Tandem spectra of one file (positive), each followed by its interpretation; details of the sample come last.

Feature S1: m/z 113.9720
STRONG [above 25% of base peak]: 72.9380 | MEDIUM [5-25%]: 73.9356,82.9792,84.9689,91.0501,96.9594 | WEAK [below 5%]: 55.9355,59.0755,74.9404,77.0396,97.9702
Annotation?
Likely inorganic or metal-containing ion. (p = 0.65). tR 762 s.

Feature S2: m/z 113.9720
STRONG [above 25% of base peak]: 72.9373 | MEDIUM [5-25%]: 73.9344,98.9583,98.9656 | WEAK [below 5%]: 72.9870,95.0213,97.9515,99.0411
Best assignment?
Likely inorganic or metal-containing ion. This scan alone may not settle the call. (p = 0.78). tR 763 s.

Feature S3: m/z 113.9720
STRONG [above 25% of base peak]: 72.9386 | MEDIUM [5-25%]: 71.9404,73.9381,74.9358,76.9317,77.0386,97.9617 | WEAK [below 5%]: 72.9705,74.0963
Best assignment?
Likely inorganic or metal-containing ion. (p = 0.80). tR 765 s.

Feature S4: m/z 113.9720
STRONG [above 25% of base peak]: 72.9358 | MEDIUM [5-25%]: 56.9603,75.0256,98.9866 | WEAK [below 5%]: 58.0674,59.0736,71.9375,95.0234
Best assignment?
Likely inorganic or metal-containing ion. (p = 0.80). tR 766 s.

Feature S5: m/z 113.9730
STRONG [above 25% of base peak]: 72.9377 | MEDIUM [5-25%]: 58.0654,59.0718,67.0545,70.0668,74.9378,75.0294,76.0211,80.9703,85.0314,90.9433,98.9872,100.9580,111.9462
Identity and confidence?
Likely inorganic or metal-containing ion. (p = 0.80). tR 767 s.

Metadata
Sample origin: Camellia sinensis
Study design: Interlaboratory comparison of untargeted mass spectrometry data on green tea samples. Tea samples were each analysed in triplicate to assess sources of variability between labs and instruments.
Sample: material: green tea
Dataset: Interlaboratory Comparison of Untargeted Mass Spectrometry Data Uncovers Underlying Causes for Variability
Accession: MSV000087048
